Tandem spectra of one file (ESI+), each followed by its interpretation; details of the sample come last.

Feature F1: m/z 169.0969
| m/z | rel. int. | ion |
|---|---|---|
| 70.0647 | 6 | C4H8N+ loss of C4H5NO2 |
| 98.0596 | 2 | C5H8NO+ loss of C3H5NO |
| 109.0280 | 1 | C6H5O2+ loss of C2H8N2 |
| 109.0643 | 4 | C7H9O+ loss of CH4N2O |
| 111.0435 | 1 | C6H7O2+ loss of C2H6N2 |
| 123.0438 | 1 | C7H7O2+ loss of CH6N2 |
| 123.0802 | 4 |  |
| 127.0746 | 3 | C7H11O2+ loss of CH2N2 |
| 141.0541 | 3 |  |
| 141.0905 | 2 |  |
| 141.1016 | 3 | C7H13N2O+ loss of CO |
| 151.0389 | 1 |  |
| 151.0751 | 4 |  |
| 169.0965 | 100 | C8H13N2O2+ precursor |
Result: Likely formula C8H12N2O2 ([M+H]+, ion C8H13N2O2+). Eluted at 1.4 min.
Possible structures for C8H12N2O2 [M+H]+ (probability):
Cyclo(-Ala-Pro), CC1N=C(O)C2CCCN2C1=O (0.47)
not listed (0.53)

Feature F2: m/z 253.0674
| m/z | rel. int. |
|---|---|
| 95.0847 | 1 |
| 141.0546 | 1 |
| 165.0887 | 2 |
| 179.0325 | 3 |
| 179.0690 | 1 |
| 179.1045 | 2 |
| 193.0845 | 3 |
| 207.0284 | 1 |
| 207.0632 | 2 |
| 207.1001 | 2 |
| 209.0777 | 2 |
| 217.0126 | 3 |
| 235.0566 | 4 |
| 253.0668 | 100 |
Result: Best ion formula, uncertain: C10H14NaO6+. Eluted at 1.5 min.

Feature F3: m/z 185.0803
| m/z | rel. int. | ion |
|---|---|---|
| 111.0430 | 41 | C6H7O2+ loss of C3H6O2 |
| 121.0645 | 20 | C8H9O+ loss of CH2O2 + H2O |
| 125.0228 | 33 | C6H5O3+ loss of C3H8O |
| 125.0592 | 32 | C7H9O2+ loss of C2H4O2 |
| 129.0699 | 10 |  |
| 139.0380 | 38 | C7H7O3+ loss of C2H6O |
| 139.0747 | 60 | C8H11O2+ loss of CH2O2 |
| 149.0599 | 11 | C9H9O2+ loss of 2 H2O |
| 153.0182 | 11 |  |
| 157.0645 | 14 |  |
| 157.1005 | 14 |  |
| 167.0338 | 18 |  |
| 167.0695 | 48 | C9H11O3+ loss of H2O |
| 185.0803 | 100 | C9H13O4+ precursor |
Result: Likely formula C9H12O4 ([M+H]+, ion C9H13O4+). Eluted at 1.6 min.

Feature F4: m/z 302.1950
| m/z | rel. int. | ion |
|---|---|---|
| 62.0600 | 1 |  |
| 102.0907 | 51 | C5H12NO+ |
| 118.1518 | 1 |  |
| 123.1162 | 16 | C9H15+ loss of C6H13NO5 |
| 128.1062 | 2 |  |
| 135.0425 | 1 |  |
| 143.1629 | 1 |  |
| 154.1308 | 1 |  |
| 162.9436 | 1 |  |
| 162.9900 | 1 |  |
| 184.1696 | 2 |  |
| 241.1428 | 2 |  |
| 270.1692 | 1 |  |
| 302.1948 | 100 | C15H28NO5+ precursor |
Result: [M+H]+ of C15H27NO5; best candidate, uncertain: CC1(C)CC(OC(=O)CCC(=O)O)CC(C)(C)N1CCO. Eluted at 1.9 min.
Possible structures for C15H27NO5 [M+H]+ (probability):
CC1(C)CC(OC(=O)CCC(=O)O)CC(C)(C)N1CCO (0.64)
CC1(C)CC(O)CC(C)(C)N1CCOC(=O)CCC(=O)O (0.05)
CCON1C(C)(C)CC(OC(=O)CCC(=O)O)CC1(C)C (0.04)
CC(O)N1C(C)(C)CC(OC(=O)CCC(=O)O)CC1(C)C (0.03)
not listed (0.24)

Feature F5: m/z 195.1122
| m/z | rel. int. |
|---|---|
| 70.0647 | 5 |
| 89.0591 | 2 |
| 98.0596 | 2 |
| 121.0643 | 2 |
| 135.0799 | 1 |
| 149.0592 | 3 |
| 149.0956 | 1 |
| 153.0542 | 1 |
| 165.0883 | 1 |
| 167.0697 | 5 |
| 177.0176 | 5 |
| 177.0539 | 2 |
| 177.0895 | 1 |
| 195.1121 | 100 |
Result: Best ion formula, uncertain: C10H15N2O2+. Eluted at 2.0 min.

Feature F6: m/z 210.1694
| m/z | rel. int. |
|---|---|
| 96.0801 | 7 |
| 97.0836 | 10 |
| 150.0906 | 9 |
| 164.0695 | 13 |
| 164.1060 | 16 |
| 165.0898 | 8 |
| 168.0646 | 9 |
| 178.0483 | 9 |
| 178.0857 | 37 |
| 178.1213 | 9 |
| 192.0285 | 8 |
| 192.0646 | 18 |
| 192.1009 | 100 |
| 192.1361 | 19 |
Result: No confident formula. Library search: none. Eluted at 2.1 min.

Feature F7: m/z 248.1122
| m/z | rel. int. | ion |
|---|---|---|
| 121.0638 | 11 | C8H9O+ loss of C2H9NO5 |
| 167.0696 | 57 | C9H11O3+ loss of CH7NO3 |
| 185.0799 | 27 | C9H13O4+ loss of CH5NO2 |
| 188.1049 | 12 |  |
| 195.0643 | 100 | C10H11O4+ loss of 2 H2O + NH3 |
| 202.0854 | 19 |  |
| 213.0751 | 86 | C10H13O5+ loss of H2O + NH3 |
| 220.0969 | 15 |  |
| 220.9346 | 11 |  |
| 230.0443 | 21 |  |
| 230.0800 | 35 |  |
| 230.1146 | 38 |  |
| 230.1546 | 18 |  |
| 231.0845 | 58 | C10H15O6+ loss of NH3 |
Result: Likely formula C10H14O6 ([M+NH4]+, ion C10H18NO6+). Eluted at 2.2 min.

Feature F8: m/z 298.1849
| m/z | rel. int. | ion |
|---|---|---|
| 87.0435 | 18 | C4H7O2+ |
| 89.0592 | 18 | C4H9O2+ |
| 103.0383 | 48 | C4H7O3+ loss of C8H21NO4 |
| 121.0853 | 26 | C5H13O3+ loss of C7H15NO4 |
| 131.0693 | 41 | C6H11O3+ loss of C6H17NO4 |
| 133.0855 | 57 | C6H13O3+ loss of C6H15NO4 |
| 147.0651 | 20 | C6H11O4+ loss of C6H17NO3 |
| 207.1224 | 100 | C9H19O5+ loss of C3H9NO2 |
| 220.0598 | 20 |  |
| 235.1177 | 36 |  |
| 253.1274 | 71 | C10H21O7+ loss of C2H7N |
| 280.0836 | 16 |  |
| 280.1166 | 18 |  |
| 280.1536 | 21 |  |
Result: Likely formula C12H24O7 ([M+NH4]+, ion C12H28NO7+). Eluted at 2.3 min.
Possible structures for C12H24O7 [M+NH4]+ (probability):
CCOC(=O)COCCOCCOCCOCCO (0.26)
not listed (0.74)

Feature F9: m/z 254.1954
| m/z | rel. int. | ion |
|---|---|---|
| 89.0592 | 19 | C4H9O2+ loss of C7H19NO3 |
| 103.0748 | 48 | C5H11O2+ loss of C6H17NO3 |
| 133.0853 | 32 | C6H13O3+ loss of C5H15NO2 |
| 147.1010 | 14 |  |
| 194.0786 | 10 |  |
| 209.1376 | 100 | C9H21O5+ loss of C2H7N |
| 212.0902 | 6 |  |
| 222.0394 | 11 |  |
| 222.0739 | 8 |  |
| 222.1106 | 8 |  |
| 236.0536 | 7 |  |
| 236.0899 | 18 |  |
| 236.1265 | 24 |  |
| 236.1625 | 8 |  |
Result: Likely formula C11H24O5 ([M+NH4]+, ion C11H28NO5+). Eluted at 2.5 min.
Possible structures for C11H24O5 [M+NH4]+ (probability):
1-[2-[2-(2-ethoxyethoxy)ethoxy]ethoxy]-2-methoxyethane, CCOCCOCCOCCOCCOC (0.15)
not listed (0.85)

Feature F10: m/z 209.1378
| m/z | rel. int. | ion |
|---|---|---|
| 59.0495 | 22 | C3H7O+ loss of C6H14O4 |
| 89.0592 | 50 | C4H9O2+ loss of C5H12O3 |
| 100.1117 | 6 |  |
| 103.0749 | 100 | C5H11O2+ (piece *CCOCCOC) |
| 121.0641 | 4 | C8H9O+ loss of CH12O4 |
| 133.0855 | 30 | C6H13O3+ loss of C3H8O2 |
| 135.0800 | 7 |  |
| 139.0857 | 4 |  |
| 147.1011 | 9 | C7H15O3+ (piece *CCOCCOCCOC) |
| 149.0595 | 9 |  |
| 163.0750 | 14 |  |
| 167.0698 | 8 |  |
| 181.0847 | 9 |  |
| 191.0692 | 10 |  |
Result: [M+H]+ of C9H20O5, probably COCCOCCOCCOCCO. Class: Organooxygen compounds. Eluted at 2.5 min.
Possible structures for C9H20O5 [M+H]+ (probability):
COCCOCCOCCOCCO (0.79)
not listed (0.21)

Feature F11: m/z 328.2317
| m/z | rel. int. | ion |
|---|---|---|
| 87.0436 | 1 |  |
| 89.0592 | 74 | C4H9O2+ |
| 107.0697 | 6 | C4H11O3+ |
| 130.0858 | 2 |  |
| 133.0854 | 100 | C6H13O3+ loss of C8H21NO4 |
| 149.1166 | 2 |  |
| 150.1272 | 1 |  |
| 151.0963 | 4 |  |
| 177.1115 | 36 | C8H17O4+ loss of C6H17NO3 |
| 195.1221 | 10 | C8H19O5+ loss of C6H15NO2 |
| 221.1387 | 2 |  |
| 239.1482 | 11 | C10H23O6+ loss of C4H11NO |
| 283.1740 | 98 | C12H27O7+ loss of C2H7N |
| 310.1676 | 1 |  |
Result: [M+NH4]+ of C14H30O7; best candidate, uncertain: CCOCCOCCOCCOCCOCCOCCO. Class: Organooxygen compounds. Eluted at 2.6 min.
Possible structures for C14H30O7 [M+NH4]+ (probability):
CCOCCOCCOCCOCCOCCOCCO (0.63)
not listed (0.37)

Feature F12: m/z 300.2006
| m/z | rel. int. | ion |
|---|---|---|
| 89.0590 | 68 | C4H9O2+ |
| 116.0752 | 12 |  |
| 126.0733 | 14 |  |
| 133.0848 | 100 | C6H13O3+ loss of C6H17NO4 |
| 142.1026 | 14 |  |
| 149.9938 | 13 |  |
| 177.1106 | 22 |  |
| 180.1734 | 32 |  |
| 242.0938 | 21 |  |
| 253.9758 | 14 |  |
| 282.0701 | 15 |  |
| 282.1349 | 12 |  |
| 282.1680 | 22 |  |
| 283.1734 | 57 | C12H27O7+ loss of NH3 |
Result: [M+NH4]+ of C12H26O7; a weak lead is Hexaethylene glycol, OCCOCCOCCOCCOCCOCCO or something close to it. Eluted at 2.6 min.
Possible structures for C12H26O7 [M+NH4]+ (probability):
Hexaethylene glycol, OCCOCCOCCOCCOCCOCCO (0.39)
not listed (0.61)

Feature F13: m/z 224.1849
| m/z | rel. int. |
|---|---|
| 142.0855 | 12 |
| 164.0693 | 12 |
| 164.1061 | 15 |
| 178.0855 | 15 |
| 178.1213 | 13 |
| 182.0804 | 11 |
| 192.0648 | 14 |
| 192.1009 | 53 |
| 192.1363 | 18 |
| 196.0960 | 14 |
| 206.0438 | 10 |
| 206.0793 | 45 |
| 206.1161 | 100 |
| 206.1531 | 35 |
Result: No confident formula. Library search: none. Eluted at 2.7 min.

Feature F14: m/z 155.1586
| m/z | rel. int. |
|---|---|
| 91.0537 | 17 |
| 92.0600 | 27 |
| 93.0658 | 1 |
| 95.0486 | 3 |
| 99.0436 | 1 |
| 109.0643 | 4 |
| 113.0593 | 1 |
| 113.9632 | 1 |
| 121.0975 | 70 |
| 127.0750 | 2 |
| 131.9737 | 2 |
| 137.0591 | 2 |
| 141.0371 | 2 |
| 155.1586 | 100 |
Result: No confident formula. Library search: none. Eluted at 2.7 min.

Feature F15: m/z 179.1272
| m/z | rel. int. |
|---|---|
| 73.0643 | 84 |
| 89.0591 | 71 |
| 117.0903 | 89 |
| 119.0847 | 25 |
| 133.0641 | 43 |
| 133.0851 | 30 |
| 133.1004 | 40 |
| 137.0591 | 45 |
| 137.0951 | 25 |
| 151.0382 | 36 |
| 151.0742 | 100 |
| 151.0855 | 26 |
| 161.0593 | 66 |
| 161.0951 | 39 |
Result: Composition C8H19O4+; not identified further. Eluted at 2.7 min.

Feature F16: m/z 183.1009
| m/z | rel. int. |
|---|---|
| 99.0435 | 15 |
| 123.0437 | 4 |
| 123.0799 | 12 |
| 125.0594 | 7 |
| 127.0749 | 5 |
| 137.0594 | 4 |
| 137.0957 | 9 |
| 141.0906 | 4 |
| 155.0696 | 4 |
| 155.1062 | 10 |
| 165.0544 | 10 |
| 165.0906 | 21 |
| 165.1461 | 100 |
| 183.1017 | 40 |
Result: Likely formula C10H14O3 ([M+H]+, ion C10H15O3+). Eluted at 2.8 min.

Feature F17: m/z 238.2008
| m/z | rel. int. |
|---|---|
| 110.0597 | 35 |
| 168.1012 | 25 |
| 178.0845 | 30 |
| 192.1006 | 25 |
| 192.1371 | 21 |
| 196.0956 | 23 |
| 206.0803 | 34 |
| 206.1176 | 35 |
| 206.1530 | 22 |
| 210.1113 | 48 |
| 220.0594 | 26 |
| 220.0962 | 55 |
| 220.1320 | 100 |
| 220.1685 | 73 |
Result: No confident formula. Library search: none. Eluted at 3.1 min.

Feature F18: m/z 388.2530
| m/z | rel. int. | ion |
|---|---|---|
| 87.0437 | 4 |  |
| 89.0592 | 82 | C4H9O2+ (piece *CCOCCO) |
| 107.0697 | 7 | C4H11O3+ (piece *OCCOCCO) |
| 130.0856 | 2 |  |
| 131.0698 | 2 |  |
| 133.0854 | 100 | C6H13O3+ (piece *CCOCCOCCO) |
| 151.0958 | 3 |  |
| 177.1115 | 27 | C8H17O4+ (piece *CCOCCOCCOCCO) |
| 195.1216 | 1 |  |
| 221.1375 | 3 |  |
| 239.1479 | 2 |  |
| 283.1739 | 4 | C12H27O7+ (piece *OCCOCCOCCOCCOCCOCCO) |
| 327.2002 | 4 |  |
| 371.2262 | 11 | C16H35O9+ loss of NH3 |
Result: [M+NH4]+ of C16H34O9, probably Octaethylene glycol, OCCOCCOCCOCCOCCOCCOCCOCCO. Class: Organooxygen compounds. Eluted at 3.1 min.
Possible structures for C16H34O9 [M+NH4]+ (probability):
Octaethylene glycol, OCCOCCOCCOCCOCCOCCOCCOCCO (0.89)
not listed (0.11)

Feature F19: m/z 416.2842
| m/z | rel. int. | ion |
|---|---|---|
| 87.0436 | 3 |  |
| 89.0592 | 74 | C4H9O2+ |
| 107.0698 | 6 | C4H11O3+ |
| 130.0854 | 2 |  |
| 131.0700 | 3 |  |
| 133.0854 | 100 | C6H13O3+ |
| 151.0963 | 2 |  |
| 177.1115 | 31 | C8H17O4+ |
| 195.1227 | 2 |  |
| 221.1373 | 4 | C10H21O5+ loss of C8H21NO4 |
| 239.1491 | 4 |  |
| 283.1737 | 6 | C12H27O7+ loss of C6H15NO2 |
| 327.2000 | 5 | C14H31O8+ loss of C4H11NO |
| 371.2259 | 22 | C16H35O9+ loss of C2H7N |
Result: Likely formula C18H38O9 ([M+NH4]+, ion C18H42NO9+). Class: Organooxygen compounds. Eluted at 3.1 min.
Possible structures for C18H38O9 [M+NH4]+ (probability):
3,6,9,12,15,18,21,24-octaoxahexacosan-1-ol, CCOCCOCCOCCOCCOCCOCCOCCOCCO (0.41)
not listed (0.59)

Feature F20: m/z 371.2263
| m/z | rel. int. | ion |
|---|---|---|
| 73.0645 | 1 |  |
| 87.0436 | 4 | C4H7O2+ |
| 89.0592 | 100 | C4H9O2+ |
| 107.0698 | 8 | C4H11O3+ |
| 130.0854 | 2 |  |
| 131.0696 | 2 |  |
| 133.0854 | 89 | C6H13O3+ |
| 149.1168 | 2 |  |
| 151.0957 | 2 |  |
| 177.1115 | 14 | C8H17O4+ loss of C8H18O5 |
| 239.1492 | 1 |  |
| 283.1765 | 1 |  |
| 327.2010 | 1 |  |
| 353.1227 | 1 |  |
Result: [M+H]+ of C16H34O9; best candidate, uncertain: Octaethylene glycol, OCCOCCOCCOCCOCCOCCOCCOCCO. Eluted at 3.2 min.
Possible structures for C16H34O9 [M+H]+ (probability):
Octaethylene glycol, OCCOCCOCCOCCOCCOCCOCCOCCO (0.57)
not listed (0.43)

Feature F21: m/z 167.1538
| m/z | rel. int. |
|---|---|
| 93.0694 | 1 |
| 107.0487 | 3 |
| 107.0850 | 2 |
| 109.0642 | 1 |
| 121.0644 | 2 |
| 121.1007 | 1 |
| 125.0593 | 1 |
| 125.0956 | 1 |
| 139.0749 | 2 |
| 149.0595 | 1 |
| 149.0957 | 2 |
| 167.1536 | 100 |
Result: Composition C10H19N2+; not identified further. A better scan would help confirm this. Eluted at 3.3 min.

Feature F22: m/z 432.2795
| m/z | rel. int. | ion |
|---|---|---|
| 87.0435 | 4 | C4H7O2+ |
| 89.0593 | 82 | C4H9O2+ (piece *CCOCCO) |
| 107.0698 | 7 | C4H11O3+ (piece *OCCOCCO) |
| 130.0862 | 2 |  |
| 131.0698 | 3 |  |
| 133.0855 | 100 | C6H13O3+ (piece *CCOCCOCCO) |
| 151.0960 | 2 |  |
| 177.1117 | 26 | C8H17O4+ (piece *CCOCCOCCOCCO) |
| 221.1378 | 3 |  |
| 239.1480 | 2 |  |
| 283.1750 | 2 |  |
| 327.1997 | 2 |  |
| 371.2274 | 2 |  |
| 415.2529 | 5 | C18H39O10+ loss of NH3 |
Result: [M+NH4]+ of C18H38O10, probably Nonaethylene glycol, OCCOCCOCCOCCOCCOCCOCCOCCOCCO. Class: Organooxygen compounds. Eluted at 3.4 min.
Possible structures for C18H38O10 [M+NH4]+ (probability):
Nonaethylene glycol, OCCOCCOCCOCCOCCOCCOCCOCCOCCO (0.88)
not listed (0.12)

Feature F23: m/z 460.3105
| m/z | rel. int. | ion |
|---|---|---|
| 87.0437 | 4 |  |
| 89.0592 | 74 | C4H9O2+ |
| 107.0697 | 6 | C4H11O3+ |
| 131.0700 | 3 |  |
| 133.0854 | 100 | C6H13O3+ |
| 175.0961 | 2 |  |
| 177.1115 | 27 | C8H17O4+ |
| 195.0884 | 2 |  |
| 221.1381 | 4 |  |
| 239.1491 | 2 |  |
| 283.1738 | 3 |  |
| 327.2030 | 2 |  |
| 371.2277 | 3 |  |
| 415.2518 | 9 | C18H39O10+ loss of C2H7N |
Result: [M+NH4]+ of C20H42O10; best candidate, uncertain: PEG-10EO, CCOCCOCCOCCOCCOCCOCCOCCOCCOCCO. Class: Organooxygen compounds. Eluted at 3.4 min.
Possible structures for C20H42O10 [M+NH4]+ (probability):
PEG-10EO, CCOCCOCCOCCOCCOCCOCCOCCOCCOCCO (0.54)
not listed (0.46)

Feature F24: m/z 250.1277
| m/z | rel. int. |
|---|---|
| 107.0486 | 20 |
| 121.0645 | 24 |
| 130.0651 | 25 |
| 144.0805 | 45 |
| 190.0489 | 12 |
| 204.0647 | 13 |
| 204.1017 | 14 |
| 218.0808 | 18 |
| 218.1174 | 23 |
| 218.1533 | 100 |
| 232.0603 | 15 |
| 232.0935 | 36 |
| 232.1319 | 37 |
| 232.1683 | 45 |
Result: Composition C10H20NO6+; not identified further. A better scan would help confirm this. Eluted at 3.6 min.

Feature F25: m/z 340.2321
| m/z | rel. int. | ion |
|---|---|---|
| 87.0435 | 87 | C4H7O2+ |
| 89.0590 | 36 | C4H9O2+ |
| 103.0384 | 100 | C4H7O3+ |
| 128.0702 | 90 |  |
| 131.0701 | 33 | C6H11O3+ |
| 133.0854 | 60 | C6H13O3+ |
| 171.1031 | 36 | C12H13N+• |
| 175.0957 | 51 | C8H15O4+ loss of C7H19NO3 |
| 191.0912 | 16 |  |
| 195.0921 | 19 |  |
| 204.1022 | 21 |  |
| 308.1259 | 20 |  |
| 308.2083 | 17 |  |
| 322.1555 | 40 |  |
Result: Best ion formula, uncertain: C15H34NO7+. Eluted at 3.6 min.

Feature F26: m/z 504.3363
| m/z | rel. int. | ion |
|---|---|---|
| 87.0437 | 6 | C4H7O2+ |
| 89.0593 | 86 | C4H9O2+ |
| 107.0698 | 7 | C4H11O3+ |
| 130.0859 | 2 |  |
| 131.0702 | 5 | C6H11O3+ |
| 133.0856 | 100 | C6H13O3+ |
| 151.0957 | 3 |  |
| 175.0974 | 2 |  |
| 177.1118 | 27 | C8H17O4+ |
| 221.1373 | 4 |  |
| 239.1483 | 2 |  |
| 283.1768 | 2 |  |
| 327.2042 | 2 |  |
| 459.2792 | 5 |  |
Result: [M+NH4]+ of C22H46O11; best candidate, uncertain: CCOCCOCCOCCOCCOCCOCCOCCOCCOCCOCCO. Class: Organooxygen compounds. Eluted at 3.6 min.
Possible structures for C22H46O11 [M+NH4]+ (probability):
CCOCCOCCOCCOCCOCCOCCOCCOCCOCCOCCO (0.64)
OCCOCCOCCOCCOCCCCOCCOCCOCCOCCOCCO (0.03)
not listed (0.33)

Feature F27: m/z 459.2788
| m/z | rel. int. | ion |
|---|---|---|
| 87.0436 | 8 | C4H7O2+ |
| 89.0592 | 100 | C4H9O2+ (piece *CCOCCO) |
| 107.0698 | 9 | C4H11O3+ (piece *OCCOCCO) |
| 117.0902 | 1 |  |
| 130.0857 | 2 |  |
| 131.0693 | 3 |  |
| 133.0854 | 83 | C6H13O3+ (piece *CCOCCOCCO) |
| 149.1162 | 2 |  |
| 151.0963 | 2 |  |
| 177.1115 | 12 | C8H17O4+ (piece *CCOCCOCCOCCO) |
Result: [M+H]+ of C20H42O11, probably decaethylene glycol, OCCOCCOCCOCCOCCOCCOCCOCCOCCOCCO. Eluted at 3.7 min.
Possible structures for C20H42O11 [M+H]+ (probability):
decaethylene glycol, OCCOCCOCCOCCOCCOCCOCCOCCOCCOCCO (0.72)
not listed (0.28)

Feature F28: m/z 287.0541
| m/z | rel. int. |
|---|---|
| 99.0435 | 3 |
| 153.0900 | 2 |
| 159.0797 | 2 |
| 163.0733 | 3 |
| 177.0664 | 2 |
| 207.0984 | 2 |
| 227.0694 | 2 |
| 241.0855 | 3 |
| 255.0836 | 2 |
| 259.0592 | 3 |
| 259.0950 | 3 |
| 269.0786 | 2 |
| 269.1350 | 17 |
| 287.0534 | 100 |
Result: Best ion formula, uncertain: C15H11O6+. Eluted at 3.8 min.

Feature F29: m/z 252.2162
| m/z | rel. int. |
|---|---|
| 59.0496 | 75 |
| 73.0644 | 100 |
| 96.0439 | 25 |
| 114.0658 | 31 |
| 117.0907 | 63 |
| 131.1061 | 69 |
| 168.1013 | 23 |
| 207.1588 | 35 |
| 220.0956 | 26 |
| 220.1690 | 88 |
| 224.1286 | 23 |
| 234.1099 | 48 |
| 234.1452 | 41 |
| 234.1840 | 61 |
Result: Best ion formula, uncertain: C12H30NO4+. A better scan would help confirm this. Eluted at 4.1 min.

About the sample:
Source given for the study: environmental samples
Instrument: LTQ Orbitrap Elite
Material: sea spray aerosol on filter
Title: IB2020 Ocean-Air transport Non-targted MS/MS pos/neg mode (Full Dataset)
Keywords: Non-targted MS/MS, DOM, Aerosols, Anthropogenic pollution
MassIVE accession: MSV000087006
